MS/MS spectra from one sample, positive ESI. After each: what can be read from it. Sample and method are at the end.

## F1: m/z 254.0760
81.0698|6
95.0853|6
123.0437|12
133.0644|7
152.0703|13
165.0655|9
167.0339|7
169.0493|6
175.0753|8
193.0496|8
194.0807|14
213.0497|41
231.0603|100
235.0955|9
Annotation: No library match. Formula: undetermined. By mass alone: 169.0493 C8H9O4+, 152.0703 C8H10NO2+, 123.0437 C7H7O2+. Retention 93 s.

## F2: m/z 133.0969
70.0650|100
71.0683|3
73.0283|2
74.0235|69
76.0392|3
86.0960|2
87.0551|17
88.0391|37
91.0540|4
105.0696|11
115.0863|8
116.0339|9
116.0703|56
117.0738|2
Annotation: Composition C5H13N2O2+; not identified further. This scan alone may not settle the call. Retention 14 s.
Fragment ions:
70.0650 C4H8N+ loss of CH5NO2
74.0235 C2H4NO2+ loss of C3H9N
87.0551 C3H7N2O+ loss of C2H6O
88.0391 C3H6NO2+ loss of C2H7N
115.0863 C5H11N2O+ loss of H2O
116.0703 C5H10NO2+ loss of NH3

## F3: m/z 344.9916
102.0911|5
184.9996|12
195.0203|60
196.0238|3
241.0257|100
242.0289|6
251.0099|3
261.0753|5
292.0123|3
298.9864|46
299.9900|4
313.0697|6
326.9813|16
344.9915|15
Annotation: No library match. Tentative formulas, best first: C14H11Cl2O6+ (65% of fragment height). Neutral losses: H2O to 326.9813, CH2O2 to 298.9864. By mass alone: 102.0911 C5H12NO+. Retention 223 s.

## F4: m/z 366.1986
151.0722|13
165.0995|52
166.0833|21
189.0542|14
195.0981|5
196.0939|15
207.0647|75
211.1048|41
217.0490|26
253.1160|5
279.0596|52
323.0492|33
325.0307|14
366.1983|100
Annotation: C16H29N3NaO5+; most likely C16H29N3O5 as [M+Na]+. No structure assigned. Retention 179 s.

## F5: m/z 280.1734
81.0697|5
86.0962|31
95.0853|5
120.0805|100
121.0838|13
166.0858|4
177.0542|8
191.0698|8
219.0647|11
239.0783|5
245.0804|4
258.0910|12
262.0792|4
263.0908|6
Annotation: Tentative composition C15H23N2O3+. The selected precursor is its M+1 isotope peak. Retention 182 s.

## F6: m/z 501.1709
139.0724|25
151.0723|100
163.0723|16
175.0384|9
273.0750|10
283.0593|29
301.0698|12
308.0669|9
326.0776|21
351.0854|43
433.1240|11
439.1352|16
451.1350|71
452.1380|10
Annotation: Tentative composition C24H30NaO10+. Retention 226 s.
Fragment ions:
139.0724 C6H12NaO2+
151.0723 C7H12NaO2+
163.0723 C8H12NaO2+
175.0384 C10H7O3+
273.0750 C15H13O5+
283.0593 C16H11O5+
301.0698 C16H13O6+
439.1352 C22H24NaO8+ loss of C2H6O2

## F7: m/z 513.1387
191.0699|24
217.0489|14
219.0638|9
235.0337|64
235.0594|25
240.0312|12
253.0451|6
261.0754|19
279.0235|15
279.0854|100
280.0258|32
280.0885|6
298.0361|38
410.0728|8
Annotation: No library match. Tentative formulas, best first: C27H21N4O7+ (88% of fragment height). Retention 188 s.

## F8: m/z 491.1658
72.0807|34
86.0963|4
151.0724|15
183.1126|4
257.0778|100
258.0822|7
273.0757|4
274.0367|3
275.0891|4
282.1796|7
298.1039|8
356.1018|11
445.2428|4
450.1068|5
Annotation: Tentative composition C26H28NaO8+. Retention 204 s.
Fragment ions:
151.0724 C7H12NaO2+
257.0778 C13H14NaO4+
356.1018 C21H17NaO4+•

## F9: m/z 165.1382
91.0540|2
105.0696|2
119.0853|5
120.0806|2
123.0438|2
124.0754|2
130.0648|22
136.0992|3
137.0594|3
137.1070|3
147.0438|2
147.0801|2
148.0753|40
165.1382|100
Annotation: Tentative composition C10H17N2+. Retention 210 s.

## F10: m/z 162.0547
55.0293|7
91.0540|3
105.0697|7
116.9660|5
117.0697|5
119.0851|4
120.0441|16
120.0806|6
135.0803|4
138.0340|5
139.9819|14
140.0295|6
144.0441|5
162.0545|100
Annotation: C9H8NO2+; most likely C9H7NO2 as [M+H]+. No structure assigned. Retention 227 s.

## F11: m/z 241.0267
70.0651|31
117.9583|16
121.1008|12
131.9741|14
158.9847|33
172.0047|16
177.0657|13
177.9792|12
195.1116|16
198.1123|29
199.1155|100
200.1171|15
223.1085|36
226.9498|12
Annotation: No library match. Formula: undetermined. Retention 44 s.

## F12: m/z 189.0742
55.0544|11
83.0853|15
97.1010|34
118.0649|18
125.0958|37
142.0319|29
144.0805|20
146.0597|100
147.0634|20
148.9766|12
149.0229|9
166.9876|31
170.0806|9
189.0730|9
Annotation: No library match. Formula: undetermined. By mass alone: 83.0853 C6H11+, 55.0544 C4H7+. Retention 60 s.

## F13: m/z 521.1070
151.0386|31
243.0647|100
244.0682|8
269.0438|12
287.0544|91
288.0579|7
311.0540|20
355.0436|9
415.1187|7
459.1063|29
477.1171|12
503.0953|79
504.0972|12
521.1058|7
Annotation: C27H21O11+; most likely C27H20O11 as [M+H]+. No structure assigned. Retention 226 s.
Fragment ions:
151.0386 C8H7O3+
243.0647 C14H11O4+
269.0438 C15H9O5+
287.0544 C15H11O6+
311.0540 C17H11O6+
355.0436 C18H11O8+
459.1063 C26H19O8+ loss of CH2O3
477.1171 C26H21O9+ loss of CO2
503.0953 C27H19O10+ loss of H2O
521.1058 C27H21O11+ (precursor)

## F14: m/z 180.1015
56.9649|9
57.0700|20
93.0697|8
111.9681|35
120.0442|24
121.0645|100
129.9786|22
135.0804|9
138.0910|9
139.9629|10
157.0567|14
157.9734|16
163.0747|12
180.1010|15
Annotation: C10H14NO2+; most likely C10H13NO2 as [M+H]+. No structure assigned. Retention 92 s.
Fragment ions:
57.0700 C4H9+
93.0697 C7H9+ loss of C3H5NO2
120.0442 C7H6NO+ loss of C3H8O
121.0645 C8H9O+ loss of C2H5NO
135.0804 C9H11O+ loss of CH3NO
138.0910 C8H12NO+ loss of C2H2O
163.0747 C10H11O2+ loss of NH3
180.1010 C10H14NO2+ (precursor)

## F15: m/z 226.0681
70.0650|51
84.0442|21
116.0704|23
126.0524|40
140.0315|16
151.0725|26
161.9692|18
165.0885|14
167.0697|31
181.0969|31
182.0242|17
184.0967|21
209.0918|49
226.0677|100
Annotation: Tentative composition C8H13NNaO5+. Another ion of the same compound would help confirm this. Retention 31 s.

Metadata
Sample origin: Alternaria
MS platform: Q Exactive
This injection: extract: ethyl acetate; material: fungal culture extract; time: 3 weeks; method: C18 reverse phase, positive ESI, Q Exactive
Data set: Chemical and Genetic Fungal Diversity
Tags: LCMS, ALTERNARIA
